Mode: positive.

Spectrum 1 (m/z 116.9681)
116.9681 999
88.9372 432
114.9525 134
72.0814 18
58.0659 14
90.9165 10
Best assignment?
Likely inorganic or metal-containing ion. Confidence 0.80. Observed at 313 s.

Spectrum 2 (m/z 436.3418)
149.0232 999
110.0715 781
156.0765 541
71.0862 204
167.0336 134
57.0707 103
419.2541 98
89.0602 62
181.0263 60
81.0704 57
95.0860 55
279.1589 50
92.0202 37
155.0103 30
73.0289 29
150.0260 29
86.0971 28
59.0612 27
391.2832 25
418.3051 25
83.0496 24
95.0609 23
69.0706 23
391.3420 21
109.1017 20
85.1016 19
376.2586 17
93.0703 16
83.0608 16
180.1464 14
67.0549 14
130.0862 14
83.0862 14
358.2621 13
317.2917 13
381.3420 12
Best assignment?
Likely formula C26H42O4 ([M+NH4]+, ion C26H46NO4+). This scan alone may not settle the call. Confidence 0.87. Observed at 314 s.
Structure candidates for C26H42O4 [M+NH4]+, most likely first: Dinonyl phthalate, CCCCCCCCCOC(=O)c1ccccc1C(=O)OCCCCCCCCC 10%; Octyl decyl phthalate, CCCCCCCCCCOC(=O)c1ccccc1C(=O)OCCCCCCCC 5%; 1-O-heptyl 2-O-undecyl benzene-1,2-dicarboxylate, CCCCCCCCCCCOC(=O)c1ccccc1C(=O)OCCCCCCC 3%; bis(2-ethylheptyl) benzene-1,2-dicarboxylate, CCCCCC(CC)COC(=O)c1ccccc1C(=O)OCC(CC)CCCCC 3%; something else 79%
Assigned peaks: 57.0707 = C4H9+; 71.0862 = C5H11+; 81.0704 = C6H9+; 95.0860 = C7H11+; 149.0232 = C8H5O3+; 167.0336 = C8H7O4+; 279.1589 = C16H23O4+

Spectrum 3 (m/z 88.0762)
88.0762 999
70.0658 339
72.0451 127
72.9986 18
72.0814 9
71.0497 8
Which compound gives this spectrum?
Likely formula C4H9NO ([M+H]+, ion C4H10NO+). Confidence 0.83. Observed at 318 s.
Assigned peaks: 70.0658 = C4H8N+; 72.0451 = C3H6NO+; 88.0762 = precursor

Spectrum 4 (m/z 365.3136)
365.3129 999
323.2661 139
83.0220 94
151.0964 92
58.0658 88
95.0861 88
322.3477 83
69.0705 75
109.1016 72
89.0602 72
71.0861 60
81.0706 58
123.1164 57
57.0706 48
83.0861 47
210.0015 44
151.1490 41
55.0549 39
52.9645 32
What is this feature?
Low-mass fragments fit 151.1490 C11H19+, 109.1016 C8H13+, 95.0861 C7H11+, 89.0602 C4H9O2+, 83.0861 C6H11+, 81.0706 C6H9+, 71.0861 C5H11+, 69.0705 C5H9+, 58.0658 C3H8N+, 55.0549 C4H7+. Observed at 318 s.

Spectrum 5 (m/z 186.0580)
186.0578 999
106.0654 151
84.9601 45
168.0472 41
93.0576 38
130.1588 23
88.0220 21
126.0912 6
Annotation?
Tentative composition C8H12NO2S+. Confidence 0.62. Observed at 318 s.
Assigned peaks: 88.0220 = C3H6NS+; 93.0576 = C6H7N+•; 106.0654 = C7H8N+; 126.0912 = C7H12NO+; 186.0578 = precursor

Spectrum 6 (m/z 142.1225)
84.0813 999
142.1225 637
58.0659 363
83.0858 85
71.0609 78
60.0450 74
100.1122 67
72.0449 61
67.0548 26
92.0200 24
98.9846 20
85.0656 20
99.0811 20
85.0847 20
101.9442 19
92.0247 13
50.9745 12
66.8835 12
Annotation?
Likely formula C8H15NO ([M+H]+, ion C8H16NO+). Confidence 0.72. Observed at 319 s.
Assigned peaks: 58.0659 = C3H8N+; 60.0450 = C2H6NO+; 72.0449 = C3H6NO+; 83.0858 = C6H11+; 84.0813 = C5H10N+; 100.1122 = C6H14N+; 142.1225 = precursor

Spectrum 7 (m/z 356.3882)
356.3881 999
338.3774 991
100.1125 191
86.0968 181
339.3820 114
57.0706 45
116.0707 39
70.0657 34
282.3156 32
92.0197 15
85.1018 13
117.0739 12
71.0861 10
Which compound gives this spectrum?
Likely formula C23H49NO ([M+H]+, ion C23H50NO+). Observed at 319 s.

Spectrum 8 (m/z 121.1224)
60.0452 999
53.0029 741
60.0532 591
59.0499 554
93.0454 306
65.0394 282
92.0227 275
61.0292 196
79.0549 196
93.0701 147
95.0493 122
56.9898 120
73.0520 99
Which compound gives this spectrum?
Not annotated. Observed at 320 s.

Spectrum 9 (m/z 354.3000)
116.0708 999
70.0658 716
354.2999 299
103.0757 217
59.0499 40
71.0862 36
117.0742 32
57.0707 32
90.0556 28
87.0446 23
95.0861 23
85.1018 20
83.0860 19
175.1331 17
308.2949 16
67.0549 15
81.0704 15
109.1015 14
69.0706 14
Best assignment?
Likely N-Palmitoyl proline, CCCCCCCCCCCCCCCC(=O)N1CCCC1C(=O)O or a close isomer (C21H39NO3, [M+H]+). Confidence 0.80. Observed at 320 s.
Structure candidates for C21H39NO3 [M+H]+, most likely first: N-Palmitoyl proline, CCCCCCCCCCCCCCCC(=O)N1CCCC1C(=O)O 80%; something else 20%
Assigned peaks: 59.0499 = C3H7O+; 70.0658 = C4H8N+; 103.0757 = C5H11O2+; 116.0708 = C5H10NO2+; 354.2999 = precursor

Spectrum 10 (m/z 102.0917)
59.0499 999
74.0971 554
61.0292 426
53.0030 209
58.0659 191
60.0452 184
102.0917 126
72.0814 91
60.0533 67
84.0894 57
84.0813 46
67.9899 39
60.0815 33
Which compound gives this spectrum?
Tentative composition C5H12NO+. Confidence 0.90. Observed at 320 s.
Assigned peaks: 58.0659 = C3H8N+; 59.0499 = C3H7O+; 60.0452 = C2H6NO+; 72.0814 = C4H10N+; 74.0971 = C4H12N+; 84.0813 = C5H10N+; 102.0917 = precursor

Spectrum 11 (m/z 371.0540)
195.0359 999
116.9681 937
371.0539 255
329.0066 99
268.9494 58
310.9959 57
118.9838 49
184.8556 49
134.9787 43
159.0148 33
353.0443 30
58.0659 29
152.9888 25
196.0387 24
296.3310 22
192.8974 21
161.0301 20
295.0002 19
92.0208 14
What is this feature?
Likely metal adduct ion. Confidence 0.78. Observed at 320 s.

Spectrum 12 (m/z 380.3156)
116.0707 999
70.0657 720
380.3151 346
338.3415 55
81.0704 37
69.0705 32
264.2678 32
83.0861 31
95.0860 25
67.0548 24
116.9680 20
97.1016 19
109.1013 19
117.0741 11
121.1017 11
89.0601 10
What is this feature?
A weak lead: FA 18:2 amide of valine, C23H41NO3, [M+H]+. Confidence 0.59. Observed at 321 s.
Assigned peaks: 70.0657 = C4H8N+; 116.0707 = C5H10NO2+; 380.3151 = precursor

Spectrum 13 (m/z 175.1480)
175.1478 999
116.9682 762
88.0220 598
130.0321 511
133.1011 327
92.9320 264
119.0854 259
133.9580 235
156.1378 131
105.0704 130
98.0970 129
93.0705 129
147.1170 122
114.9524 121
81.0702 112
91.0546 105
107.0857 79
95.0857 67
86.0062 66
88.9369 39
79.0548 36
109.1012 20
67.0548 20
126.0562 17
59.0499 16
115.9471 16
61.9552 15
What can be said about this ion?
Tentative composition C13H19+. May be an in-source fragment. Much of the strong signal is not assigned to this ion. Observed at 323 s.

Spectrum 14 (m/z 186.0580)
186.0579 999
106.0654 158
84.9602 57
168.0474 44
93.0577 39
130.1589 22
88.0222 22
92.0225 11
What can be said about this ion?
Tentative composition C8H12NO2S+. Confidence 0.62. Observed at 327 s.
Assigned peaks: 88.0222 = C3H6NS+; 93.0577 = C6H7N+•; 106.0654 = C7H8N+; 168.0474 = C8H10NOS+; 186.0579 = precursor

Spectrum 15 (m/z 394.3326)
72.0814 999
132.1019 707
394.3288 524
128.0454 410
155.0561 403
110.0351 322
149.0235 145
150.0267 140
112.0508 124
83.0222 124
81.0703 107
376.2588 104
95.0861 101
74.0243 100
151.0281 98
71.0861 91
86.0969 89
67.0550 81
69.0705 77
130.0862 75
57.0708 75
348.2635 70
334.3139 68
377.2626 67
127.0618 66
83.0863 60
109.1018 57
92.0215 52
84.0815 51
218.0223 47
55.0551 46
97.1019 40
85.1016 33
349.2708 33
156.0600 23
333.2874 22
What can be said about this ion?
Low-mass fragments fit 132.1019 C6H14NO2+, 130.0862 C6H12NO2+, 112.0508 C4H6N3O+, 110.0351 C4H4N3O+, 109.1018 C8H13+, 95.0861 C7H11+, 86.0969 C5H12N+, 84.0815 C5H10N+, 81.0703 C6H9+, 74.0243 C2H4NO2+, 72.0814 C4H10N+, 71.0861 C5H11+, 69.0705 C5H9+, 67.0550 C5H7+. Observed at 327 s.

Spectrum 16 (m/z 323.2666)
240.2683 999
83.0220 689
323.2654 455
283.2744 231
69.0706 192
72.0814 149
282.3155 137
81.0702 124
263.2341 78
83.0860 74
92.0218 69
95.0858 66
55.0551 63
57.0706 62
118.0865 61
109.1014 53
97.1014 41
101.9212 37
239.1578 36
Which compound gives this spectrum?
Low-mass fragments fit 118.0865 C5H12NO2+, 109.1014 C8H13+, 95.0858 C7H11+, 83.0860 C6H11+, 81.0702 C6H9+, 72.0814 C4H10N+, 69.0706 C5H9+. Observed at 327 s.

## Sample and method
Organism or sample type: Homo sapiens
Mass spectrometer: Q-Exactive MS
Study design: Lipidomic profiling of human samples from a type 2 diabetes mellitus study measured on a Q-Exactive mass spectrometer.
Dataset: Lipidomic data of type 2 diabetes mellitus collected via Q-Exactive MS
Keywords: metabolomics
MassIVE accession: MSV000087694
